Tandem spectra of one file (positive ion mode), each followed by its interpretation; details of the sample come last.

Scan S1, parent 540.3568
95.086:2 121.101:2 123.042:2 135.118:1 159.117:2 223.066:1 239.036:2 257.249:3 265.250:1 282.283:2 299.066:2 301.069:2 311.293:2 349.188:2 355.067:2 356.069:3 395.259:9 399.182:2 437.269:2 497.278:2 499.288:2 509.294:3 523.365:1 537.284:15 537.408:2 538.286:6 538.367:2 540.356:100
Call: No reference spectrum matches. No confident formula. Small ions: 159.117 C12H15+, 135.118 C10H15+, 121.101 C9H13+, 95.086 C7H11+. Retention 423 s.

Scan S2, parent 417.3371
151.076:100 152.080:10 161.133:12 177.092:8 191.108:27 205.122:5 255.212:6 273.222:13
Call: Tentatively Tigogenin, CC1CCC2(OC1)OC1CC3C4CCC5CC(O)CCC5(C)C4CCC3(C)C1C2C (C27H44O3, [M+H]+). Class: Prenol lipids. This scan alone may not settle the call. Retention 431 s.
Possible structures for C27H44O3 [M+H]+ (probability): Tigogenin, CC1CCC2(OC1)OC1CC3C4CCC5CC(O)CCC5(C)C4CCC3(C)C1C2C (0.51); CC1CCC2(OC1)OC1CC3C4CCC5CCC(O)CC5(C)C4CCC3(C)C1C2C (0.07); CC1=C(CCC(C)CO)OC2CC3C4CCC5CC(O)CCC5(C)C4CCC3(C)C12 (0.03); something else (0.39)
Peaks: 151.076 = C9H11O2+; 161.133 = C12H17+; 177.092 = C11H13O2+; 191.108 = C12H15O2+; 255.212 = C19H27+; 273.222 = C19H29O+

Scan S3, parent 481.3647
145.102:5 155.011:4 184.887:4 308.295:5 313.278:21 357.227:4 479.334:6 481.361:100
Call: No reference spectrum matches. Tentative formulas, best first: C27H49N2O5+ 0.13. Small ions: 145.102 C11H13+. Retention 427 s.
